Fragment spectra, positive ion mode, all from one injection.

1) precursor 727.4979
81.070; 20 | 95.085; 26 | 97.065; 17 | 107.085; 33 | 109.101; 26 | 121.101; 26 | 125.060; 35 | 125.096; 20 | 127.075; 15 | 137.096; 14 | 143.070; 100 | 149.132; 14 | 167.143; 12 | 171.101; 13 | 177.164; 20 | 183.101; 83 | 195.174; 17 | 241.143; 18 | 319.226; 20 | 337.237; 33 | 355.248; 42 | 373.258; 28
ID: Ion formula probably C40H71O11+. This ion alone may not settle the call. (p = 0.90). Eluted at 361 s.
Fragment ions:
  m/z 81.070 C6H9+
  m/z 95.085 C7H11+
  m/z 97.065 C6H9O+
  m/z 107.085 C8H11+
  m/z 109.101 C8H13+
  m/z 121.101 C9H13+
  m/z 125.060 C7H9O2+
  m/z 125.096 C8H13O+
  m/z 127.075 C7H11O2+
  m/z 137.096 C9H13O+
  m/z 143.070 C7H11O3+
  m/z 149.132 C11H17+
  m/z 167.143 C11H19O+
  m/z 171.101 C9H15O3+
  m/z 177.164 C13H21+
  m/z 183.101 C10H15O3+
  m/z 195.174 C13H23O+
  m/z 241.143 C13H21O4+
  m/z 319.226 C20H31O3+
  m/z 337.237 C20H33O4+
  m/z 355.248 C20H35O5+
  m/z 373.258 C20H37O6+

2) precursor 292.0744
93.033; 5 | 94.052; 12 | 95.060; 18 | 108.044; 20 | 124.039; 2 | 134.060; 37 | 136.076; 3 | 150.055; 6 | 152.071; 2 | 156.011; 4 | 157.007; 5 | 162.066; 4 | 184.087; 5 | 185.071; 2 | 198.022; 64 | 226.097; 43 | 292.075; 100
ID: [M+H]+ of C13H13N3O3S, probably CC(=O)Nc1ccc(S(=O)(=O)Nc2ccccn2)cc1. Likely class: Benzene and substituted derivatives. (p = 0.82). Eluted at 112 s.
Fragment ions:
  m/z 93.033 C6H5O+
  m/z 94.052 C5H6N2+•
  m/z 95.060 C5H7N2+ from *Nc1ccccn1
  m/z 108.044 C6H6NO+
  m/z 134.060 C8H8NO+ from *c1ccc(NC(C)=O)cc1
  m/z 136.076 C8H10NO+ from *c1ccc(NC(C)=O)cc1
  m/z 150.055 C8H8NO2+
  m/z 156.011 C6H6NO2S+
  m/z 157.007 C5H5N2O2S+ from *S(=O)(=O)Nc1ccccn1
  m/z 162.066 C8H8N3O+
  m/z 184.087 C11H10N3+
  m/z 198.022 C8H8NO3S+ from *S(=O)(=O)c1ccc(NC(C)=O)cc1
  m/z 226.097 C13H12N3O+
  m/z 292.075 C13H14N3O3S+ precursor
Structure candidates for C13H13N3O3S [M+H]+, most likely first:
  CC(=O)Nc1ccc(S(=O)(=O)Nc2ccccn2)cc1: 0.82
  something else: 0.18

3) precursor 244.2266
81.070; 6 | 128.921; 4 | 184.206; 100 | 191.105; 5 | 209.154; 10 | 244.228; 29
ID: Ion C14H30NO2+, likely [M+H]+ of C14H29NO2; structure open. (p = 0.75). Eluted at 236 s.
Fragment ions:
  m/z 81.070 C6H9+
  m/z 184.206 C12H26N+
  m/z 244.228 C14H30NO2+ precursor

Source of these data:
Source: Homo sapiens
Instrument: Q Exactive
Study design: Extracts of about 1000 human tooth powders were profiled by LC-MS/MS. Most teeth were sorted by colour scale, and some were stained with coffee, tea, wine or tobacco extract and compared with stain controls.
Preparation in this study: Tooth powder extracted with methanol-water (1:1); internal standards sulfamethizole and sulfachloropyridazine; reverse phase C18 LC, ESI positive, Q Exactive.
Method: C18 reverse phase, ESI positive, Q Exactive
Extract: methanol-water (1:1)
Clinical group: no disease reported
Material: tooth powder
Project: phase2 1000 teeth
MassIVE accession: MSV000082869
